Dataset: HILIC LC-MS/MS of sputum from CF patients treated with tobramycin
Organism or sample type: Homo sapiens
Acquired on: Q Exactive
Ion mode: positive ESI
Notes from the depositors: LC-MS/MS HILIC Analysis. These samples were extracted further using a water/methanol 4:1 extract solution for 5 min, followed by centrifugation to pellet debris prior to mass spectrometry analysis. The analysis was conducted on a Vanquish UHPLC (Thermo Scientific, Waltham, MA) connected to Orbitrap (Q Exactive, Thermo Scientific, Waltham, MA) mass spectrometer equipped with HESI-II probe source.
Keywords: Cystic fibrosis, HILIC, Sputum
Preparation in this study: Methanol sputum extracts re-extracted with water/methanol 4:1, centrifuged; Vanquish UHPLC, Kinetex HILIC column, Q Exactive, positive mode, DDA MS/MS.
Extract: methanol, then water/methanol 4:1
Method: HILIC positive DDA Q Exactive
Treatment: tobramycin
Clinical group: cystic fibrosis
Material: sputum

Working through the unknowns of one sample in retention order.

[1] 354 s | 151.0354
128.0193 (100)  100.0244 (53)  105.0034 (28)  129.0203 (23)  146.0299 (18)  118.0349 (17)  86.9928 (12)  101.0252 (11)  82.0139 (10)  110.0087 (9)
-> Probably not a sample metabolite as such: magnesium adduct ion, MgC5H7N2O2+.

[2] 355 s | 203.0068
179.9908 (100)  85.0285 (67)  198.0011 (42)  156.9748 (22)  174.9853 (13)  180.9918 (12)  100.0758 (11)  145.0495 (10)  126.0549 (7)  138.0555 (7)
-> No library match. Formula: undetermined.

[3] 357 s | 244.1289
147.0765 (100)(C5H11N2O3+ (C5H7NO lost))  244.1293 (94)(C10H18N3O4+ (precursor))  179.9910 (61)  130.0497 (30)(C5H8NO3+)  227.1030 (25)(C10H15N2O4+ (NH3 lost))  198.0009 (21)  180.9916 (12)  84.0446 (9)(C4H6NO+)  236.8184 (6)  115.0864 (6)(C5H11N2O+)
-> Likely Pro-Gln, NC(=O)CCC(NC(=O)C1CCCN1)C(=O)O or a close isomer (C10H17N3O4, [M+H]+). Class: Carboxylic acids and derivatives.
Structure candidates for C10H17N3O4 [M+H]+, most likely first: Pro-Gln, NC(=O)CCC(NC(=O)C1CCCN1)C(=O)O 73%; not listed 27%

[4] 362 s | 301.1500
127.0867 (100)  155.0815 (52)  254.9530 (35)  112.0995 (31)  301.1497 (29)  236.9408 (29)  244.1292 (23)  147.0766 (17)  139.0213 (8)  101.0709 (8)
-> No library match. Formula: undetermined. Fragments with one fitting formula: 155.0815 C7H11N2O2+, 147.0766 C5H11N2O3+, 127.0867 C6H11N2O+, 101.0709 C4H9N2O+.

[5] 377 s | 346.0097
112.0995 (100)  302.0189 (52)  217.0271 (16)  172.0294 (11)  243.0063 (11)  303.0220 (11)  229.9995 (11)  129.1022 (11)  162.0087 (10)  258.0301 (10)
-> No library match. Formula: undetermined. Precursor loses CO2 to 302.0189. Fragments with one fitting formula: 129.1022 C6H13N2O+.

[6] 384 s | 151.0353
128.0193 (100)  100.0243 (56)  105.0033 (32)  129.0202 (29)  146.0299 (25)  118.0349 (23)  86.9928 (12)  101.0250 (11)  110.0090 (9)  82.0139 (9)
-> Probably not a sample metabolite as such: magnesium adduct ion, MgC5H7N2O2+.

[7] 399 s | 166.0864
120.0808 (100)(C8H10N+ phenylalanine immonium)  84.9598 (64)  121.0842 (14)  102.9702 (13)  120.9808 (7)  103.0542 (4)(C8H7+ (CH5NO2 lost))  143.9971 (4)  124.0869 (3)  166.0861 (3)(C9H12NO2+ (precursor))  131.0492 (2)
-> [M+H]+ of C9H11NO2, probably Phenylalanine, NC(Cc1ccccc1)C(=O)O. A better scan would help confirm this.
Structure candidates for C9H11NO2 [M+H]+, most likely first: Phenylalanine, NC(Cc1ccccc1)C(=O)O 83%; not listed 17%

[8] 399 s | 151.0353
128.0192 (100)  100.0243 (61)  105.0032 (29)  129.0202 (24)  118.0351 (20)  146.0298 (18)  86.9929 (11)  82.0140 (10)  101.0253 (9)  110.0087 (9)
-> Probably not a sample metabolite as such: magnesium adduct ion, MgC5H7N2O2+.
